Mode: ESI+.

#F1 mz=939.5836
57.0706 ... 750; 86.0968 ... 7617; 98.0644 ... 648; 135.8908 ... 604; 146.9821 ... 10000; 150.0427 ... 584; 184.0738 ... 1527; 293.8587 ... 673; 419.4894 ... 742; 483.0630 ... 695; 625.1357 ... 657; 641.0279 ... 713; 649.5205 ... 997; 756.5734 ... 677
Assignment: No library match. No formula scored well. RT 8.7 min.

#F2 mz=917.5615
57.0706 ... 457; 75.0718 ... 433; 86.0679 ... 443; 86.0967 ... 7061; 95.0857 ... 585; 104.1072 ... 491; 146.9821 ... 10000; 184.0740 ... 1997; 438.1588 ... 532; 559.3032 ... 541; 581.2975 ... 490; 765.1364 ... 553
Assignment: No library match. No formula scored well. RT 8.6 min.

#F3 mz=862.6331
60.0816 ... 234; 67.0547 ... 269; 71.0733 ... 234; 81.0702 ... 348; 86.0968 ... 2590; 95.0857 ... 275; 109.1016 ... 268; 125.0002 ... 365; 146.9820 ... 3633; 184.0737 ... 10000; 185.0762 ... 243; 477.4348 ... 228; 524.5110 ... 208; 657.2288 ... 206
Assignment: C50H89NO8P+; most likely C50H88NO8P as [M+H]+. No structure assigned. RT 8.6 min.
Fragment ions: m/z 184.0737 C5H15NO4P+ | m/z 86.0968 C5H12N+

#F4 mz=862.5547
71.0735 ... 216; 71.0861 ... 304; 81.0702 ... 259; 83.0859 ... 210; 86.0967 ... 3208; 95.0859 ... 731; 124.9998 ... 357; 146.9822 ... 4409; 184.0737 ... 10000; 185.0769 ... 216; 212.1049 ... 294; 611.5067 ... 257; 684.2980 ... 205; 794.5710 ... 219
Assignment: Ion formula probably C46H82NNaO10P+. This ion alone may not settle the call. RT 8.4 min.
Fragment ions: m/z 146.9822 C2H5NaO4P+ | m/z 95.0859 C7H11+ | m/z 86.0967 C5H12N+

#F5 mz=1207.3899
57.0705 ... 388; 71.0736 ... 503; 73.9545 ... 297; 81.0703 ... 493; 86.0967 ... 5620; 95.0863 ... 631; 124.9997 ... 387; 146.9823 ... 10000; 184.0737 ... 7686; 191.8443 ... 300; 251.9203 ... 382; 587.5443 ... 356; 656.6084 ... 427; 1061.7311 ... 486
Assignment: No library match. No formula scored well. RT 8.5 min.

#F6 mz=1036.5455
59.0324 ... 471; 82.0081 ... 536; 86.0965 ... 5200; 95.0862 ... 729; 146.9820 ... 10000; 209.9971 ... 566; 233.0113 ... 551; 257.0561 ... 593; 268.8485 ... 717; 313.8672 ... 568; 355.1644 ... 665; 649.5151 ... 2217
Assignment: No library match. No formula scored well. RT 8.6 min.

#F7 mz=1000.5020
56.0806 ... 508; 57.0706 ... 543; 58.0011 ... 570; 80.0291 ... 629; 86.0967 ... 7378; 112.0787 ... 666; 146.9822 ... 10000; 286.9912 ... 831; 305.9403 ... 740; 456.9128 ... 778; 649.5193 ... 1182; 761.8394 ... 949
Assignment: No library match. No formula scored well. RT 8.7 min.

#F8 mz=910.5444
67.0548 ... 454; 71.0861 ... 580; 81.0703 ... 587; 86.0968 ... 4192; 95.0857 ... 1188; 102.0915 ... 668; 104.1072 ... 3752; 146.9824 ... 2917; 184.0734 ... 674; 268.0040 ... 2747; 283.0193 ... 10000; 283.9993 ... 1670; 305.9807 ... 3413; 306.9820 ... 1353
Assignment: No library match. No formula scored well. RT 8.7 min.

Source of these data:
This injection: blank injection
